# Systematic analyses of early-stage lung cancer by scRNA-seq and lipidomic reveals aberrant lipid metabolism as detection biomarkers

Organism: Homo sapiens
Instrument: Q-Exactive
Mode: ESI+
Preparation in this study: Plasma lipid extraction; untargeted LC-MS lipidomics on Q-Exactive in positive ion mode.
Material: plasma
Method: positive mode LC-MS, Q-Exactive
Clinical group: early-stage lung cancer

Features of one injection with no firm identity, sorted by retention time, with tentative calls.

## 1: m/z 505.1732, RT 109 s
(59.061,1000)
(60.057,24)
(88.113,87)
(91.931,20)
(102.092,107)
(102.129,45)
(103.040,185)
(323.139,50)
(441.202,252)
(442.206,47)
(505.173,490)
Fragments with one fitting formula: 103.040 C4H7O3+, 88.113 C5H14N+, 59.061 C2H7N2+.

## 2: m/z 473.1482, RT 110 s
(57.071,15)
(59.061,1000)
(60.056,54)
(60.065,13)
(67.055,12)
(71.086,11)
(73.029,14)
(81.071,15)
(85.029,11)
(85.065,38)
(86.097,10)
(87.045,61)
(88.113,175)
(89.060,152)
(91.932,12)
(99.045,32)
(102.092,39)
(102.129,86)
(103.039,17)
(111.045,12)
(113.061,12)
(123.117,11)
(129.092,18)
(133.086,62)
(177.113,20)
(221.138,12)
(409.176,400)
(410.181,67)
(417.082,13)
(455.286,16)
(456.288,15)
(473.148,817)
Fragments with one fitting formula: 102.129 C6H16N+, 89.060 C4H9O2+, 88.113 C5H14N+, 87.045 C4H7O2+, 59.061 C2H7N2+. Possible markers: 89.060 (polyethylene glycol unit).

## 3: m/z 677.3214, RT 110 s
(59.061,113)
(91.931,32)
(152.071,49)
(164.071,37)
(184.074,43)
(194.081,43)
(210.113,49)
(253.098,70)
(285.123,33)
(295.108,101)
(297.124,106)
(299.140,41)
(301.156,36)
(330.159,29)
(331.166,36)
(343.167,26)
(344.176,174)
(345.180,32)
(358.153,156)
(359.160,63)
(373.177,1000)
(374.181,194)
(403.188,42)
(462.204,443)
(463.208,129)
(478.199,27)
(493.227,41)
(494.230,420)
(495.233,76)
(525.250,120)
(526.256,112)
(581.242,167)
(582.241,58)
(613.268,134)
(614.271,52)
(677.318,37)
Best ion formula, uncertain: C36H45N4O9+.
Peaks: 59.061 = C2H7N2+; 152.071 = C8H10NO2+; 210.113 = C11H16NO3+; 253.098 = C15H13N2O2+; 295.108 = C17H15N2O3+; 297.124 = C17H17N2O3+; 299.140 = C17H19N2O3+; 344.176 = C22H22N3O+; 358.153 = C16H24NO8+; 462.204 = C26H28N3O5+; 493.227 = C29H33O7+; 494.230 = C27H32N3O6+; 581.242 = C33H33N4O6+ (C3H12O3 lost); 613.268 = C34H37N4O7+ (C2H8O2 lost); 677.318 = C36H45N4O9+ (precursor)

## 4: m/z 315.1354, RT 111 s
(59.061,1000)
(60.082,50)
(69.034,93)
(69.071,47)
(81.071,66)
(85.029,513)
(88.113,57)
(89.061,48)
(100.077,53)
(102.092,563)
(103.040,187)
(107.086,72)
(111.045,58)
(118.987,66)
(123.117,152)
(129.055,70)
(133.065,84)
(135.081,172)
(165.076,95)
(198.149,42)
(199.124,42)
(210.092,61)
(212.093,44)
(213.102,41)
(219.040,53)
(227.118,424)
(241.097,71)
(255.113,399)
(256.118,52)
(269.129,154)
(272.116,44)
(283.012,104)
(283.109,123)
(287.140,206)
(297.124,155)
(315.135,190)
Likely formula C17H18N2O4 ([M+H]+, ion C17H19N2O4+).
Peaks: 59.061 = C2H7N2+; 60.082 = C3H10N+; 69.034 = C4H5O+; 69.071 = C5H9+; 81.071 = C6H9+; 85.029 = C4H5O2+; 100.077 = C5H10NO+; 102.092 = C5H12NO+; 103.040 = C4H7O3+; 107.086 = C8H11+; 111.045 = C6H7O2+; 123.117 = C9H15+; 129.055 = C6H9O3+; 133.065 = C9H9O+; 135.081 = C9H11O+; 199.124 = C13H15N2+; 210.092 = C14H12NO+; 212.093 = C10H14NO4+; 219.040 = C10H7N2O4+ (C7H12 lost); 227.118 = C14H15N2O+ (C3H4O3 lost); 241.097 = C14H13N2O2+ (C3H6O2 lost); 255.113 = C15H15N2O2+ (C2H4O2 lost); 269.129 = C16H17N2O2+ (CH2O2 lost); 283.109 = C16H15N2O3+ (CH4O lost); 287.140 = C16H19N2O3+ (CO lost); 297.124 = C17H17N2O3+ (H2O lost); 315.135 = C17H19N2O4+ (precursor)

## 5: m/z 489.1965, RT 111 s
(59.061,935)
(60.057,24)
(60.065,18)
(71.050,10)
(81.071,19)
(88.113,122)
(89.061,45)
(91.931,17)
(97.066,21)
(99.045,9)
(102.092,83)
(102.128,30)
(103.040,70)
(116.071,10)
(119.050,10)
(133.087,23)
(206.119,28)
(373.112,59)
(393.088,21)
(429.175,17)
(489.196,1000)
Ion formula C20H34NaO12+; adduct and structure open. Another ion of the same compound would help confirm this. Much of the strong signal is not assigned to this ion.

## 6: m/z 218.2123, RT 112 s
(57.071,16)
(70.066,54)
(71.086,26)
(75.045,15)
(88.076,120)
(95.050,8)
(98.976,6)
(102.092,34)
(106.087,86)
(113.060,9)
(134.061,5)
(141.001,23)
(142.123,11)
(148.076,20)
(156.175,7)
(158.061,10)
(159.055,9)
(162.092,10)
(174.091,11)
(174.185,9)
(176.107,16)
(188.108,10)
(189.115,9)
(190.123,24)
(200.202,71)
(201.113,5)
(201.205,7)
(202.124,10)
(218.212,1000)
Likely formula C12H27NO2 ([M+H]+, ion C12H28NO2+). Class: Organonitrogen compounds.
Peaks: 57.071 = C4H9+; 70.066 = C4H8N+; 71.086 = C5H11+; 75.045 = C3H7O2+; 88.076 = C4H10NO+; 102.092 = C5H12NO+; 106.087 = C4H12NO2+; 156.175 = C10H22N+ (C2H6O2 lost); 174.185 = C10H24NO+ (C2H4O lost); 200.202 = C12H26NO+ (H2O lost); 218.212 = C12H28NO2+ (precursor)
Ranked candidates for C12H27NO2 [M+H]+: 2-[2-hydroxyethyl(octyl)amino]ethanol, CCCCCCCCN(CCO)CCO, p=44%; not listed, p=56%

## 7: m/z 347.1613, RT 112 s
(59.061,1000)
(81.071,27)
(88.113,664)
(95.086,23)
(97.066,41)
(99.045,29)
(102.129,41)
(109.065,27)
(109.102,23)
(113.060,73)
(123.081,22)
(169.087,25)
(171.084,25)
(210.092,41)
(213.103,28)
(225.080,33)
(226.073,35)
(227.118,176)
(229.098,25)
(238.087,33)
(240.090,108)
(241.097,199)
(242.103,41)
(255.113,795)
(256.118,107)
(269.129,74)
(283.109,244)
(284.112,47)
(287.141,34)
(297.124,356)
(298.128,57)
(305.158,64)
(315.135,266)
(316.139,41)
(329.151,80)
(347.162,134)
Likely formula C18H22N2O5 ([M+H]+, ion C18H23N2O5+). A better scan would help confirm this.
Peaks: 59.061 = C2H7N2+; 88.113 = C5H14N+; 97.066 = C6H9O+; 102.129 = C6H16N+; 113.060 = C6H9O2+; 210.092 = C14H12NO+; 227.118 = C14H15N2O+; 240.090 = C11H14NO5+; 241.097 = C14H13N2O2+; 255.113 = C15H15N2O2+ (C3H8O3 lost); 269.129 = C16H17N2O2+ (C2H6O3 lost); 283.109 = C16H15N2O3+ (C2H8O2 lost); 297.124 = C17H17N2O3+ (CH6O2 lost); 315.135 = C17H19N2O4+ (CH4O lost); 329.151 = C18H21N2O4+ (H2O lost); 347.162 = C18H23N2O5+ (precursor)

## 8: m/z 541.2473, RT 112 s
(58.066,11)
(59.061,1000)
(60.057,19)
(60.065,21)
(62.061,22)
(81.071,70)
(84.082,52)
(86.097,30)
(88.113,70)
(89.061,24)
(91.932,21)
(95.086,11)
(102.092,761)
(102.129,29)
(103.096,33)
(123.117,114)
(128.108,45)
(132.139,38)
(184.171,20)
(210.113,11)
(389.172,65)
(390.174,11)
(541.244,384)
Fragments with one fitting formula: 123.117 C9H15+, 88.113 C5H14N+, 84.082 C5H10N+, 81.071 C6H9+, 59.061 C2H7N2+.

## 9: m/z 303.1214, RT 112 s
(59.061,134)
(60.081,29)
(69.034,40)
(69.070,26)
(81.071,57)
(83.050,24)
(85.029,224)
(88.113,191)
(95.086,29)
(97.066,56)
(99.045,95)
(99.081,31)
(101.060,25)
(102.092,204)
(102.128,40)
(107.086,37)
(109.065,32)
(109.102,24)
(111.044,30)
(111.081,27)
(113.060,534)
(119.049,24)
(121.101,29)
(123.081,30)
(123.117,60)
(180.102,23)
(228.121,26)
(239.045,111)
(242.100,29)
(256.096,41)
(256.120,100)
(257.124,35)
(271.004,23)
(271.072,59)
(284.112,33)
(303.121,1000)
Fragments with one fitting formula: 123.117 C9H15+, 107.086 C8H11+, 102.128 C6H16N+, 95.086 C7H11+, 88.113 C5H14N+, 85.029 C4H5O2+, 81.071 C6H9+, 60.081 C3H10N+, 59.061 C2H7N2+. Possible markers: 85.029 (the acylcarnitine marker).

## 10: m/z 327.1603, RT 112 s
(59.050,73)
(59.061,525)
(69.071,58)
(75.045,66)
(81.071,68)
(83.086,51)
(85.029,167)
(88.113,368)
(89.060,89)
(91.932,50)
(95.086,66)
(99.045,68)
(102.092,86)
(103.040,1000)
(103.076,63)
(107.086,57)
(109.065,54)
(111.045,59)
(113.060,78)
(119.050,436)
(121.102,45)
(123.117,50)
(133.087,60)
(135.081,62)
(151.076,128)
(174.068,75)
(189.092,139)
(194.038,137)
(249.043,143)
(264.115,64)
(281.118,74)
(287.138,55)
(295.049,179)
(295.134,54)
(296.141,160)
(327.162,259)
Best ion formula, uncertain: C20H23O4+. A better scan would help confirm this.
Peaks: 59.050 = C3H7O+; 69.071 = C5H9+; 75.045 = C3H7O2+; 81.071 = C6H9+; 83.086 = C6H11+; 85.029 = C4H5O2+; 95.086 = C7H11+; 99.045 = C5H7O2+; 103.040 = C4H7O3+; 103.076 = C5H11O2+; 107.086 = C8H11+; 109.065 = C7H9O+; 111.045 = C6H7O2+; 113.060 = C6H9O2+; 119.050 = C8H7O+; 121.102 = C9H13+; 123.117 = C9H15+; 135.081 = C9H11O+; 151.076 = C9H11O2+; 189.092 = C12H13O2+; 281.118 = C18H17O3+ (C2H6O lost); 295.134 = C19H19O3+ (CH4O lost); 296.141 = C19H20O3+•; 327.162 = C20H23O4+ (precursor)

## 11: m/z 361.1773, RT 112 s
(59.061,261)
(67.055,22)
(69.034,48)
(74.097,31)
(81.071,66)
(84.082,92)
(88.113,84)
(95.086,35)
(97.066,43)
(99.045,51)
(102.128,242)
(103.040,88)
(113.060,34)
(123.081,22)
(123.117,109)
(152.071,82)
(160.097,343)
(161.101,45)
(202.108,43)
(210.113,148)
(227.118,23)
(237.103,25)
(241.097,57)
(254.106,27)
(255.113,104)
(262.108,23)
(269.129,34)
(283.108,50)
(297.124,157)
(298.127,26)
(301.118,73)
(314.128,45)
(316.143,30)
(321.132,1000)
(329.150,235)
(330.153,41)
Best ion formula, uncertain: C22H26NaO3+. Another ion of the same compound would help confirm this. Much of the strong signal is not assigned to this ion.

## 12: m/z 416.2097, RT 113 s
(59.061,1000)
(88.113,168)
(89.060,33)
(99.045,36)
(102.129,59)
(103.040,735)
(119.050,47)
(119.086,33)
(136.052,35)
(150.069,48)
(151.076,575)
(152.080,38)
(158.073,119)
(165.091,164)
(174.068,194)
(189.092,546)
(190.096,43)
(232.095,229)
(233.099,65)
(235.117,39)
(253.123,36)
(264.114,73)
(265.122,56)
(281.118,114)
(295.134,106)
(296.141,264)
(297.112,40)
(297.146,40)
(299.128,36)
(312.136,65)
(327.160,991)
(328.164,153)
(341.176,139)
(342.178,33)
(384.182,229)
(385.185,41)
Likely formula C23H29NO6 ([M+H]+, ion C23H30NO6+).
Peaks: 88.113 = C5H14N+; 102.129 = C6H16N+; 103.040 = C4H7O3+; 119.050 = C8H7O+; 151.076 = C9H11O2+; 158.073 = C11H10O+•; 165.091 = C10H13O2+; 174.068 = C11H10O2+•; 189.092 = C12H13O2+; 281.118 = C18H17O3+; 295.134 = C19H19O3+; 296.141 = C19H20O3+•; 327.160 = C20H23O4+ (C3H7NO2 lost); 341.176 = C21H25O4+ (C2H5NO2 lost); 384.182 = C22H26NO5+ (CH4O lost)
Ranked candidates for C23H29NO6 [M+H]+: CCOC(=O)N1CCc2cc(OC)c(OC)cc2C1Cc1ccc(OC)c(OC)c1, p=17%; COC(=O)N(C)CCc1cc(OC)c(OC)cc1C=Cc1ccc(OC)c(OC)c1, p=16%; COc1ccc(CC2c3cc(OC)c(OC)cc3CCN2CCC(=O)O)cc1OC, p=11%; not listed, p=56%

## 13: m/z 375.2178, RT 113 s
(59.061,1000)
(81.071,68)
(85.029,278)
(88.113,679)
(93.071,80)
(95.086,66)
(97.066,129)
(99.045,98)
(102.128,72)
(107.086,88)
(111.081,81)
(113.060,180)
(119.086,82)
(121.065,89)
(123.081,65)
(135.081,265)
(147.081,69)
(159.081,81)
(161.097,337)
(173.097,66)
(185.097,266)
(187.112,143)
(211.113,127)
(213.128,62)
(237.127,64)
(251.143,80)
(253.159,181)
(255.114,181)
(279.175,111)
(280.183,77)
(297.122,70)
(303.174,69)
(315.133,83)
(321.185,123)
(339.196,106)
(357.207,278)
Ion formula C22H31O5+; adduct and structure open. Class: Steroids and steroid derivatives.
Peaks: 81.071 = C6H9+; 85.029 = C4H5O2+; 93.071 = C7H9+; 95.086 = C7H11+; 97.066 = C6H9O+; 99.045 = C5H7O2+; 107.086 = C8H11+; 111.081 = C7H11O+; 113.060 = C6H9O2+; 119.086 = C9H11+; 121.065 = C8H9O+; 123.081 = C8H11O+; 135.081 = C9H11O+; 147.081 = C10H11O+; 159.081 = C11H11O+; 161.097 = C11H13O+; 173.097 = C12H13O+; 185.097 = C13H13O+; 187.112 = C13H15O+; 211.113 = C15H15O+; 213.128 = C15H17O+; 253.159 = C18H21O+; 279.175 = C20H23O+ (C2H8O4 lost); 321.185 = C22H25O2+ (3 H2O lost); 339.196 = C22H27O3+ (2 H2O lost); 357.207 = C22H29O4+ (H2O lost)

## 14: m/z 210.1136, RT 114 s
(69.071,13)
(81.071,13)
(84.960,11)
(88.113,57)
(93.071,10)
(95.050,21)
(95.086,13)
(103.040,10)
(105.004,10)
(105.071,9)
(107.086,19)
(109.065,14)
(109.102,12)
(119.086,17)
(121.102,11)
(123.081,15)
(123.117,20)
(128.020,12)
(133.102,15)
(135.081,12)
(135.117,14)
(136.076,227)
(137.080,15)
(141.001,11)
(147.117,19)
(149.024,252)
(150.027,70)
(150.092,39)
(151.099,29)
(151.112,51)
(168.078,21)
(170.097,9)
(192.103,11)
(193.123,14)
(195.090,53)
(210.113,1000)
Best ion formula, uncertain: C11H16NO3+.
Peaks: 69.071 = C5H9+; 81.071 = C6H9+; 95.050 = C6H7O+; 95.086 = C7H11+; 107.086 = C8H11+; 109.065 = C7H9O+; 109.102 = C8H13+; 119.086 = C9H11+ (C2H5NO3 lost); 121.102 = C9H13+ (C2H3NO3 lost); 123.081 = C8H11O+ (C3H5NO2 lost); 123.117 = C9H15+ (C2HNO3 lost); 133.102 = C10H13+ (CH3NO3 lost); 135.081 = C9H11O+ (C2H5NO2 lost); 135.117 = C10H15+ (CHNO3 lost); 136.076 = C8H10NO+ (C3H6O2 lost); 150.092 = C9H12NO+ (C2H4O2 lost); 151.099 = C9H13NO+•; 151.112 = C10H15O+ (CHNO2 lost); 192.103 = C11H14NO2+ (H2O lost); 195.090 = C10H13NO3+•; 210.113 = C11H16NO3+ (precursor)

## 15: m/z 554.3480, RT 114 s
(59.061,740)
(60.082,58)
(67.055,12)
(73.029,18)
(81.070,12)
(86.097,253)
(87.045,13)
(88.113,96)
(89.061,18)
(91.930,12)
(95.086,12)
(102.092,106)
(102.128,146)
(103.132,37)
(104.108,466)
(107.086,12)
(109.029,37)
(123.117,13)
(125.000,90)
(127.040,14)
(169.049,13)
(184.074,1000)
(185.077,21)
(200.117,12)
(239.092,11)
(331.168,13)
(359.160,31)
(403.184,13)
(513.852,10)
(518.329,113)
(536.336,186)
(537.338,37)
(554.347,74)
A weak lead: PC 18:0;O, C26H52NO9P, [M+H]+.
Peaks: 60.082 = C3H10N+; 86.097 = C5H12N+; 88.113 = C5H14N+; 102.092 = C5H12NO+; 102.128 = C6H16N+; 104.108 = C5H14NO+; 125.000 = C2H6O4P+; 518.329 = C26H49NO7P+ (2 H2O lost); 536.336 = C26H51NO8P+ (H2O lost); 554.347 = C26H53NO9P+ (precursor)

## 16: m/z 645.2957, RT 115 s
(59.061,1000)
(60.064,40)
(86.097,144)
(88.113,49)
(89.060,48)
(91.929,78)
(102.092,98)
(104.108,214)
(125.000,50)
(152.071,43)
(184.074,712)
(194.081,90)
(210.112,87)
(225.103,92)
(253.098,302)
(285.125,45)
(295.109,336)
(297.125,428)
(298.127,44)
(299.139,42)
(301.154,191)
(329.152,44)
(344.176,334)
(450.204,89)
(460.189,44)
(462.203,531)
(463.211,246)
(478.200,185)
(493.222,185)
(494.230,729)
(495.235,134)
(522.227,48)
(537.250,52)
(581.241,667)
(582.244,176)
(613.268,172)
Fragments with one fitting formula: 104.108 C5H14NO+, 86.097 C5H12N+, 59.061 C2H7N2+. Possible markers: 104.108 (choline).
